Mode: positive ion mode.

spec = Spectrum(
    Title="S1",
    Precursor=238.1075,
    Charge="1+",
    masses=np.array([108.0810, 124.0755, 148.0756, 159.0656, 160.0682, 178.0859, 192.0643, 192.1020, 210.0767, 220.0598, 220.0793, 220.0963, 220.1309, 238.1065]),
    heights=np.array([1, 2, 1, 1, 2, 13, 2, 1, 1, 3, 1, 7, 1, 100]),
    annotation=["C7H10N+", "C7H10NO+", "C9H10NO+ (C3H6O3 lost)", "C7H11O4+ (C5H5N lost)", "", "C10H12NO2+ (C2H4O2 lost)", "C10H10NO3+ (C2H6O lost)", "C11H14NO2+ (CH2O2 lost)", "", "", "", "C12H14NO3+ (H2O lost)", "", "precursor"]
)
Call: Likely formula C12H15NO4 ([M+H]+, ion C12H16NO4+). This scan alone may not settle the call. Estimated probability 0.84. Eluted at 1.0 min.

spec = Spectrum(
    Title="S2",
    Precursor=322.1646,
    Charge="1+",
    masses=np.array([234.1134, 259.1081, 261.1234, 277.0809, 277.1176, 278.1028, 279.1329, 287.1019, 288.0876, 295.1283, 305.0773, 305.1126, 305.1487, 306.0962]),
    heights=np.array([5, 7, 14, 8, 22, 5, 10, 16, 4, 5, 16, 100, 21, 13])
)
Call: Tentative composition C17H24NO5+. This spectrum alone may not be enough to confirm it. Much of the strong signal is not assigned to this ion. Eluted at 1.1 min.

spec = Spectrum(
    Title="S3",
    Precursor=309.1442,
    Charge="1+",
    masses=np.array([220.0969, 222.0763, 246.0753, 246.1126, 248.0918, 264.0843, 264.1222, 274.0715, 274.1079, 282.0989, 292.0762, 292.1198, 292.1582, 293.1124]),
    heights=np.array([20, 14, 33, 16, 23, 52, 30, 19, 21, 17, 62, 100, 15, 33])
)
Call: Ion formula C15H21N2O5+; adduct and structure open. This scan alone may not settle the call. Eluted at 1.4 min.

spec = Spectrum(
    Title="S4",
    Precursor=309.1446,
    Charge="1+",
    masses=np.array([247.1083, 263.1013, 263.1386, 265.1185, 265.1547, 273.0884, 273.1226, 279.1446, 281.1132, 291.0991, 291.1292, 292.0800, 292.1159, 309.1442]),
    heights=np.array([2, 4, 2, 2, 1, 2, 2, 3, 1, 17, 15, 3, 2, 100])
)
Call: Ion formula C15H21N2O5+; adduct and structure open. Eluted at 1.9 min.

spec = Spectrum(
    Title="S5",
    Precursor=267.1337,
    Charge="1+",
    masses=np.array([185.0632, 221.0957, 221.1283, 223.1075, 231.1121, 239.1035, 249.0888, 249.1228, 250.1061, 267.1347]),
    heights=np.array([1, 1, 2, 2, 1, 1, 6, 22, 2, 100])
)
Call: Mass differences fit H2O to 249.1228. Candidate ion formulas, none certain: C13H19N2O4+ (score 0.94, explains 43%). If right, neutral C13H18N2O4, [M+H]+. Under C13H19N2O4+: peaks explained: 250.1061 C13H16NO4+, 249.1228 C13H17N2O3+, 231.1121 C13H15N2O2+, 223.1075 C11H15N2O3+, 221.1283 C12H17N2O2+. Eluted at 1.9 min.

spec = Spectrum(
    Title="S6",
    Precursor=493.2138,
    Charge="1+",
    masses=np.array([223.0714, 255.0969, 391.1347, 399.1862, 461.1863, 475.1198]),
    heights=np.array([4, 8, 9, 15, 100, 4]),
    annotation=["C10H11N2O4+", "C11H15N2O5+", "", "C17H27N4O7+ (C2H6O4 lost)", "C18H29N4O10+ (CH4O lost)", ""]
)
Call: Tentative composition C19H33N4O11+. Another ion of the same compound would help confirm this. Estimated probability 0.58. Eluted at 2.1 min.

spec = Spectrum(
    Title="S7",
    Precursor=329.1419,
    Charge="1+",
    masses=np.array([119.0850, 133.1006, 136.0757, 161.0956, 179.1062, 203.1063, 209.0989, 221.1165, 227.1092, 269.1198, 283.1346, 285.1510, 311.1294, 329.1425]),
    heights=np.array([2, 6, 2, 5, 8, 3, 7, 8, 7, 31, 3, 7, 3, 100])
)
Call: Mass differences fit CO2 to 285.1510, C2H4O2 to 269.1198. Candidate ion formulas, none certain: C16H25O5S+ (score 0.76, explains 87%). If right, neutral C16H24O5S, [M+H]+. Under C16H25O5S+: main product ions: 311.1294 C16H23O4S+, 285.1510 C15H25O3S+, 283.1346 C15H23O3S+, 269.1198 C14H21O3S+, 227.1092 C12H19O2S+, 221.1165 C13H17O3+, 209.0989 C12H17OS+, 203.1063 C13H15O2+, 179.1062 C11H15O2+, 161.0956 C11H13O+, 133.1006 C10H13+, 119.0850 C9H11+. Eluted at 3.1 min.

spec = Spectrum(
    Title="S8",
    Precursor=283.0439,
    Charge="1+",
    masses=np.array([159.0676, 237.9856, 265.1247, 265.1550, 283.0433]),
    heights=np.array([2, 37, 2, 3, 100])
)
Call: Mass differences fit C2H7N to 237.9856. Candidate ion formulas, none certain: C12H16BrN2O+ (score 0.19, explains 35%). Eluted at 3.3 min.

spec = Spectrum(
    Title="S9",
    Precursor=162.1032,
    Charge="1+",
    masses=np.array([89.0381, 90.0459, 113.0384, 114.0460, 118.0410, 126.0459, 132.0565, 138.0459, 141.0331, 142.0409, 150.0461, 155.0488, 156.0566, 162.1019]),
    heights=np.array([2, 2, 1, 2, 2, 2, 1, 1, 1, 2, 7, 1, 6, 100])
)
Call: By mass alone: 89.0381 C7H5+. Eluted at 3.6 min.

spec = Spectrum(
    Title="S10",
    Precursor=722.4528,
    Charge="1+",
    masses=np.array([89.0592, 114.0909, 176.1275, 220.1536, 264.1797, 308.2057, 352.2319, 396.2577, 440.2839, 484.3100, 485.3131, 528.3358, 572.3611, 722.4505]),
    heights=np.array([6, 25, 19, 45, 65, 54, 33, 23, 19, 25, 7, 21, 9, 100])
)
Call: By mass alone: 114.0909 C6H12NO+, 89.0592 C4H9O2+. Eluted at 3.8 min.

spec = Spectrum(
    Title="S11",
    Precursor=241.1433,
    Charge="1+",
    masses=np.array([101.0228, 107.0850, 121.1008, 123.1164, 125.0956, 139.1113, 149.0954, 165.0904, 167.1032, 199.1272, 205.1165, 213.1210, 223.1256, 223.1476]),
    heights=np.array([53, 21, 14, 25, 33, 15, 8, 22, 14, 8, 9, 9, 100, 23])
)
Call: By mass alone: 165.0904 C10H13O2+, 149.0954 C10H13O+, 139.1113 C9H15O+, 125.0956 C8H13O+, 123.1164 C9H15+, 121.1008 C9H13+, 107.0850 C8H11+, 101.0228 C4H5O3+. Eluted at 3.9 min.

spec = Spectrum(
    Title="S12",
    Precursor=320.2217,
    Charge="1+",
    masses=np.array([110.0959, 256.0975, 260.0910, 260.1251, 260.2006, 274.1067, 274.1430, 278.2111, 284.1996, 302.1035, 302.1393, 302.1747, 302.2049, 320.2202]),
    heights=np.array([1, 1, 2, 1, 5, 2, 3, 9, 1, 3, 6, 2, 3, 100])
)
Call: Ion formula C19H30NO3+; adduct and structure open. This scan alone may not settle the call. Eluted at 3.9 min.

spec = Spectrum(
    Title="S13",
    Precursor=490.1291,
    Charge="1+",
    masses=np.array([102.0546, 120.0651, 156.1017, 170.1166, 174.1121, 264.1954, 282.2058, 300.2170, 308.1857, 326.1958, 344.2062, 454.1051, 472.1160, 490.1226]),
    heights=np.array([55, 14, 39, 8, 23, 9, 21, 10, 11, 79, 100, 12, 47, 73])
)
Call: By mass alone: 174.1121 C8H16NO3+, 170.1166 C9H16NO2+, 156.1017 C8H14NO2+, 120.0651 C4H10NO3+, 102.0546 C4H8NO2+. Eluted at 4.0 min.

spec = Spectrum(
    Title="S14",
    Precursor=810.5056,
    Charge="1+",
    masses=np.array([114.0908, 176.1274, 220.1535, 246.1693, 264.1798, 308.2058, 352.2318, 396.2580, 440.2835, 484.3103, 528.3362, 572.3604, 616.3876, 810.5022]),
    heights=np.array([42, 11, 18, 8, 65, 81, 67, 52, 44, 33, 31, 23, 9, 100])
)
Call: By mass alone: 114.0908 C6H12NO+. Eluted at 4.0 min.

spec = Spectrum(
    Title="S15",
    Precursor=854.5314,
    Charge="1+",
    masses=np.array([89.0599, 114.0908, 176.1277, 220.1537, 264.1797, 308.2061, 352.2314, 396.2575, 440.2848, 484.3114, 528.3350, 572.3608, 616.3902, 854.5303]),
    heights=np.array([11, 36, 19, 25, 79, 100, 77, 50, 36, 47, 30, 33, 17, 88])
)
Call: By mass alone: 114.0908 C6H12NO+, 89.0599 C4H9O2+. Eluted at 4.1 min.

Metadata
Source given for the study: environmental samples
Acquired on: LTQ Orbitrap Elite
Preparation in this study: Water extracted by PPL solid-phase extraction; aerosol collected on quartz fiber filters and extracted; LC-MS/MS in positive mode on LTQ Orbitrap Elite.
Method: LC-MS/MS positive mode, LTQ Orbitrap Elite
Setting: pier ocean water
Extract: PPL solid-phase extraction
Latitude and longitude as deposited: 32.87 N, 117.26 W
Material: seawater or river water
Data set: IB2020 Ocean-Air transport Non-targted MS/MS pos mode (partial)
